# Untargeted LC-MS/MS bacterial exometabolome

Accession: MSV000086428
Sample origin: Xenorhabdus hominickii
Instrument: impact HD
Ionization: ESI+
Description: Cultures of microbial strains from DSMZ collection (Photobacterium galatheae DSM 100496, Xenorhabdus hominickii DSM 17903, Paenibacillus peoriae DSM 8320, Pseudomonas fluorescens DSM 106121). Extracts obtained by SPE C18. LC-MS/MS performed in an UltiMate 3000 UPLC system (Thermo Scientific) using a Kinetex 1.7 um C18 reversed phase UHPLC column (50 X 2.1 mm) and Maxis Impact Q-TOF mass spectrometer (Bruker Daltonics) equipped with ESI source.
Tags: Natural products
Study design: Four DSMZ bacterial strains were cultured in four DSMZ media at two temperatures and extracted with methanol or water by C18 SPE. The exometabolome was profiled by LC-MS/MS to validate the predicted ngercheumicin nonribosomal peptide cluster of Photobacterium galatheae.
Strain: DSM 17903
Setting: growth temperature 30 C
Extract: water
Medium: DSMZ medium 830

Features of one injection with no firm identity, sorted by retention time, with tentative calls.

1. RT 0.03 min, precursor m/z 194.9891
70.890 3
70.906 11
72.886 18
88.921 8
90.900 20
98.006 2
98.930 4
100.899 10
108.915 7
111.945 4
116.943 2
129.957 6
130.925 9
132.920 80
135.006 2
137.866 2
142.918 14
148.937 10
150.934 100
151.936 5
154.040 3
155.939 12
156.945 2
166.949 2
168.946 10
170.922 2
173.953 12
Likely inorganic or metal-containing ion. (p = 0.80)

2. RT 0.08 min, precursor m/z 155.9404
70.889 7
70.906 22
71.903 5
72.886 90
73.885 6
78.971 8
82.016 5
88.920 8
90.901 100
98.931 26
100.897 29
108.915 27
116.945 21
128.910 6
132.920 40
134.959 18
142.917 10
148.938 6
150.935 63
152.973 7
Likely inorganic or metal-containing ion. (p = 0.80)

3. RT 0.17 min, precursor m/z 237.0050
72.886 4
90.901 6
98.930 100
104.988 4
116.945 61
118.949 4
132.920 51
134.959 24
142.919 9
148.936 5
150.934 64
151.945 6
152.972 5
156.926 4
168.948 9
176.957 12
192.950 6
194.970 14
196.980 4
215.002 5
Likely inorganic or metal-containing ion. (p = 0.80)

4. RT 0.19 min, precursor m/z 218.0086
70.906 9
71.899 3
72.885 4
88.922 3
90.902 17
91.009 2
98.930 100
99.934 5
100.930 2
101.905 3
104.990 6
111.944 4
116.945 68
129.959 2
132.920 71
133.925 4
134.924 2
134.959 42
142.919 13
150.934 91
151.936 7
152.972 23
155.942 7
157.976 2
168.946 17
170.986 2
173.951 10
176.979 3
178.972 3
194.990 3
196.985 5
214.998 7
Likely inorganic or metal-containing ion. (p = 0.80)

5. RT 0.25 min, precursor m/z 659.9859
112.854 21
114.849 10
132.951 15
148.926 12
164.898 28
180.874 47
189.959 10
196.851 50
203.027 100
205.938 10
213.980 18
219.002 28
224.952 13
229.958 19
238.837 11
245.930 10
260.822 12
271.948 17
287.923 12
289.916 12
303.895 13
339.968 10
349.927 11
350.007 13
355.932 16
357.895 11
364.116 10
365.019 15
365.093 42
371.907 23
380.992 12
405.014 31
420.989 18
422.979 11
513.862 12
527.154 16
Likely inorganic or metal-containing ion. This scan alone may not settle the call. (p = 0.78)

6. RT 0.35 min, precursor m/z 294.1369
83.996 3
84.980 3
86.048 10
86.984 7
87.992 9
95.999 3
96.983 4
98.051 5
98.999 3
111.998 6
126.016 5
127.000 8
128.068 13
132.064 8 C5H10NO3+
138.018 14 C6H4NO3+
140.069 3
143.022 9
144.029 6 C5H6NO4+
144.066 5 C6H10NO3+
152.023 3
156.032 5
161.036 24
164.074 4
168.070 4
170.086 5
194.089 4
210.087 6
212.102 26
213.107 4
230.115 100
231.118 13
248.127 4
258.113 38 C15H16NO3+ (loss of 2 H2O)
259.117 4
276.125 22 C15H18NO4+ (loss of H2O)
277.128 3
Best ion formula, uncertain: C15H20NO5+. Another ion of the same compound would help confirm this. (p = 0.59)

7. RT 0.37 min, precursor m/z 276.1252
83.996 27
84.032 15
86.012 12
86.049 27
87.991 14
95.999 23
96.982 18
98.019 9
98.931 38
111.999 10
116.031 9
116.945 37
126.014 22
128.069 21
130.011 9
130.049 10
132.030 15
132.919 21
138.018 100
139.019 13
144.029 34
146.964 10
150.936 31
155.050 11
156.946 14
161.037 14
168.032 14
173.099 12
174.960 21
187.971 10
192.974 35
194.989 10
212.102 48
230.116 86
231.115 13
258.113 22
Ion C15H18NO4+, likely [M+H]+ of C15H17NO4; structure open. Some main peaks are unassigned, so the spectrum may be mixed.

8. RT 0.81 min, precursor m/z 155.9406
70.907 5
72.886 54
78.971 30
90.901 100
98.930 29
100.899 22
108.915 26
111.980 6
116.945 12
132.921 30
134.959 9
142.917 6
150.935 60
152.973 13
Likely inorganic or metal-containing ion. (p = 0.80)
